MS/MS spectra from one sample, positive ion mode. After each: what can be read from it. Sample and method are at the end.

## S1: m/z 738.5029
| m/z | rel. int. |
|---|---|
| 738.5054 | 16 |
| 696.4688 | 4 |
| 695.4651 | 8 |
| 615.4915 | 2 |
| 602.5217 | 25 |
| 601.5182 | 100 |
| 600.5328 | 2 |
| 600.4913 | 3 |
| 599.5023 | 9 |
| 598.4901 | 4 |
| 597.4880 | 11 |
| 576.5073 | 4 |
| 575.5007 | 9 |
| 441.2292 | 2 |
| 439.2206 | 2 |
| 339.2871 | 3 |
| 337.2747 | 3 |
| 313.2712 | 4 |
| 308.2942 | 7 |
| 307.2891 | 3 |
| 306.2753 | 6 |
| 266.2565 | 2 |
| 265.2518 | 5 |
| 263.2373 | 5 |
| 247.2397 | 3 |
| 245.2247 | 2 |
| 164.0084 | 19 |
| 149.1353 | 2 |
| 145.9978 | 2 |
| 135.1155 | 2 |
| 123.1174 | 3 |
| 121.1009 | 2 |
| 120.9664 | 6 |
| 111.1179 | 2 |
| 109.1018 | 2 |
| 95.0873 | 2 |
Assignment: Neutral losses: C2H8NO4P to 597.4880. C39H74NNaO8P+; most likely C39H74NO8P as [M+Na]+. No structure assigned. Class: Glycerophospholipids. (p = 0.84). Eluted at 9.5 min.

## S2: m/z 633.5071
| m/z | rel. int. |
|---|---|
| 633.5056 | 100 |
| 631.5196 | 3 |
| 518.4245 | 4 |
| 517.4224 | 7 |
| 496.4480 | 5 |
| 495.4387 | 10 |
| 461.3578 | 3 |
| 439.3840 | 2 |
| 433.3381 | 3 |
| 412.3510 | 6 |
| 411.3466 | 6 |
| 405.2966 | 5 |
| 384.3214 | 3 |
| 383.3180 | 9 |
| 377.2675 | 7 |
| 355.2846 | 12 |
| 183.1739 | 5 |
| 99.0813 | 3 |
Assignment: C37H70NaO6+; most likely C37H70O6 as [M+Na]+. No structure assigned. Class: Glycerolipids. This scan alone may not settle the call. (p = 0.93). Eluted at 10.3 min.

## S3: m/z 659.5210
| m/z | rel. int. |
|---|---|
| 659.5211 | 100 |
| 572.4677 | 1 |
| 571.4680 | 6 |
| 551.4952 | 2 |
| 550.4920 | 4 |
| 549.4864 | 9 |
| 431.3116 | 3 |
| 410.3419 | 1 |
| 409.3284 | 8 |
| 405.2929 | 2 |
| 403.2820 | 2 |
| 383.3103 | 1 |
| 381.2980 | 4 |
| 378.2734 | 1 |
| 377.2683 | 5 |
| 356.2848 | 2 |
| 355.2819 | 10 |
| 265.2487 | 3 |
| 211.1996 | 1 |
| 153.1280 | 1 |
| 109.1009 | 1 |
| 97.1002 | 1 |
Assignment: Low-mass fragments fit 153.1280 C10H17O+, 109.1009 C8H13+. Eluted at 10.9 min.

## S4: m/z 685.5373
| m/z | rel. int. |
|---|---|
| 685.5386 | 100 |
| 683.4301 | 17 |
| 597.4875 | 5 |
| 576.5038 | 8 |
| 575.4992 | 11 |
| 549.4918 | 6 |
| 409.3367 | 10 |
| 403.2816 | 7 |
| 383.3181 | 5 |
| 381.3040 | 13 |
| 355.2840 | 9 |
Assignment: Ion formula probably C41H74NaO6+. This scan alone may not settle the call. Eluted at 10.9 min.

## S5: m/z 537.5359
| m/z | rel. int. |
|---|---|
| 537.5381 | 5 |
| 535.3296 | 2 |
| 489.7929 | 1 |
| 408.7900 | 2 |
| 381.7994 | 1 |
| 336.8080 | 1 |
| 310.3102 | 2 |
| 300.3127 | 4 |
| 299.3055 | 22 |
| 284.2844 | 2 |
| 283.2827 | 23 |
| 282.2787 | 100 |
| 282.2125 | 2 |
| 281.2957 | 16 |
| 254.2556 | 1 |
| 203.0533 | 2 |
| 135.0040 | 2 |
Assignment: Ion formula probably C34H69N2O2+. This scan alone may not settle the call. Eluted at 12.0 min.

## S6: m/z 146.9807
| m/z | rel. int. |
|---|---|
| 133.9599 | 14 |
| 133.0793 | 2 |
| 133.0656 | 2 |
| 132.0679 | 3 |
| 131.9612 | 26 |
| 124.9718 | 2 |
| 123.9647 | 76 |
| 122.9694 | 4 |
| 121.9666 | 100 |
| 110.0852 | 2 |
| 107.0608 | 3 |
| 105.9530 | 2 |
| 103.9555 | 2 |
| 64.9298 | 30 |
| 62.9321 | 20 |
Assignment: Likely inorganic or metal-containing ion. (p = 0.80). Eluted at 13.1 min.

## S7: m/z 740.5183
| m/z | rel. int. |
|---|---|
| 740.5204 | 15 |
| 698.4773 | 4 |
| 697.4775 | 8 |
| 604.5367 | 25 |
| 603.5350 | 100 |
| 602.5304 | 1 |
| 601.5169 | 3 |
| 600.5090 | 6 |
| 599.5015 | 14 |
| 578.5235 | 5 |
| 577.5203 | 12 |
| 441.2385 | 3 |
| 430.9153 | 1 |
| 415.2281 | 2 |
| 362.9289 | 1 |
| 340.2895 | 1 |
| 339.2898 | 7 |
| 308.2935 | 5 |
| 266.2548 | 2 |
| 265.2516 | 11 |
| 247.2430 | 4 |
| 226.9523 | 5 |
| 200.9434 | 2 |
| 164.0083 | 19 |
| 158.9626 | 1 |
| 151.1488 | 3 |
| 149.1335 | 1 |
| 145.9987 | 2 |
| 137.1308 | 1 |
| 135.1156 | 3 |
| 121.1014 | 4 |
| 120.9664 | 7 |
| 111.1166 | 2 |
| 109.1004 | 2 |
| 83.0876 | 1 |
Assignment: Neutral losses: C2H8NO4P to 599.5015. Ion formula C41H75NO8P+; adduct and structure open. Class: Glycerophospholipids. This scan alone may not settle the call. (p = 0.91). Eluted at 13.1 min.

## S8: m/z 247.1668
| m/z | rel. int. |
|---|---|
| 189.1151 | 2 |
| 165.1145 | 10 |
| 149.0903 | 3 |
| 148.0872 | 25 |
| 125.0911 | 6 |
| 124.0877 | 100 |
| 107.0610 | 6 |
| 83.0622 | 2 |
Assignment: Ion formula probably C12H19N6+. (p = 0.74). Eluted at 13.2 min.

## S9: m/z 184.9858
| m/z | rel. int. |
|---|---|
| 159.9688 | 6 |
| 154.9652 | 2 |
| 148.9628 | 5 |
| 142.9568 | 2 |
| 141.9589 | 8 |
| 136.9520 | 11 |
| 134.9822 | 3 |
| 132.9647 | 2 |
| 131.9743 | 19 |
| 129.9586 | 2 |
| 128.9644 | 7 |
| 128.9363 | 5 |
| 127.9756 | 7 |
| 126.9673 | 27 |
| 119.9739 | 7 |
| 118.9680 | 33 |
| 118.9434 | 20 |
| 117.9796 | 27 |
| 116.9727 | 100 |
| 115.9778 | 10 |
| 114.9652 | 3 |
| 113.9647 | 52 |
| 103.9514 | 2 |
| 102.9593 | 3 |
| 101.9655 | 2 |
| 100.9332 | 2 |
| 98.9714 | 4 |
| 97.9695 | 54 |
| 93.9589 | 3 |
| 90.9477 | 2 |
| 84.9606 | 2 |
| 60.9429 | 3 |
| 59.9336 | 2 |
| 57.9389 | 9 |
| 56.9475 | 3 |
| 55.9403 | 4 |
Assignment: Likely inorganic or metal-containing ion. (p = 0.80). Eluted at 13.3 min.

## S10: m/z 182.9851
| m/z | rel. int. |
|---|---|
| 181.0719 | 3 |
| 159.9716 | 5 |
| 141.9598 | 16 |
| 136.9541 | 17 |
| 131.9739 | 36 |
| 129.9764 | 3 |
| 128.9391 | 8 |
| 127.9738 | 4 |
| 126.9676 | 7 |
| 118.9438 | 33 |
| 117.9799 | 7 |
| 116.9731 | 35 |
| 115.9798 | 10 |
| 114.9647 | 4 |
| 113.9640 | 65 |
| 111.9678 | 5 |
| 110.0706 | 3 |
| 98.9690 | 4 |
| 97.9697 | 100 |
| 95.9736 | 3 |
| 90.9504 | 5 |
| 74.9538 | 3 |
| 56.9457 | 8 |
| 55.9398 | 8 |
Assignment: Likely inorganic or metal-containing ion. (p = 0.80). Eluted at 13.3 min.

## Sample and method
Source given for the study: food metagenome
Instrument: maXis
Extract: ethanol-water
Method: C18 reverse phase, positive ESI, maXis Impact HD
Material: food
Project: GFOP - Food - Plate1-26;28
Tags: Food, Global FoodOmics, GFOP, Beverage
